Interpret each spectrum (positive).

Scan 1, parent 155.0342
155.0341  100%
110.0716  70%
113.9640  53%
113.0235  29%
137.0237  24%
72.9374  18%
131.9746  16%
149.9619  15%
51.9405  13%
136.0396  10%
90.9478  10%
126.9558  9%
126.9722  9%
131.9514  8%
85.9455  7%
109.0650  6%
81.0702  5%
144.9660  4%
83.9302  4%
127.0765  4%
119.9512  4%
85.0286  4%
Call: Ion C7H7O4+, likely [M+H]+ of C7H6O4; structure open. Some main peaks are unassigned, so the spectrum may be mixed. Retention time: 46 s.

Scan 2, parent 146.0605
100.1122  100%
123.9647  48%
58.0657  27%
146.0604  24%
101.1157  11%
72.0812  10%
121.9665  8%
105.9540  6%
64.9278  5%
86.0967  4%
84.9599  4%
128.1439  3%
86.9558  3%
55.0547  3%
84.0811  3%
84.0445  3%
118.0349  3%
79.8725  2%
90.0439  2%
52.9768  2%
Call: By mass alone: 72.0812 C4H10N+. Retention time: 232 s.

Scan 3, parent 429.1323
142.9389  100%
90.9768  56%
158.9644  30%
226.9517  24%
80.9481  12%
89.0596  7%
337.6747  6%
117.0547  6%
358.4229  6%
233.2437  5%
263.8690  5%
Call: By mass alone: 117.0547 C5H9O3+, 89.0596 C4H9O2+. Retention time: 202 s.

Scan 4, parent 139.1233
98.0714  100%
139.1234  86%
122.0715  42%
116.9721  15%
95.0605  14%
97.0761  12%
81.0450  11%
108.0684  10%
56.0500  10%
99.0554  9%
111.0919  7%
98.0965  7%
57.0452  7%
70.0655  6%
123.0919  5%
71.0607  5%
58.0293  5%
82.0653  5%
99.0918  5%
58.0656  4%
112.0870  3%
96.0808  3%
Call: Tentative composition C8H15N2+. This spectrum alone may not be enough to confirm it. Some main peaks are unassigned, so the spectrum may be mixed. Retention time: 451 s.

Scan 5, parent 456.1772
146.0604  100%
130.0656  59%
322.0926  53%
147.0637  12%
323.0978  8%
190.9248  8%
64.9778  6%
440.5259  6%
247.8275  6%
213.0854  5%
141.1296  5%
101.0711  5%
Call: Ranked ion formulas (unconfirmed): C23H26N3O7+ (score 0.76, explains 68%). If right, neutral C23H25N3O7, [M+H]+. If C23H26N3O7+: peaks explained: 322.0926 C15H16NO7+, 146.0604 C9H8NO+, 130.0656 C9H8N+, 101.0711 C4H9N2O+. Retention time: 209 s.

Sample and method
Source: Homo sapiens
Mass spectrometer: Q Exactive
Material: serum
Data set: U19 T1000 Serum Untargeted Metabolomics
MassIVE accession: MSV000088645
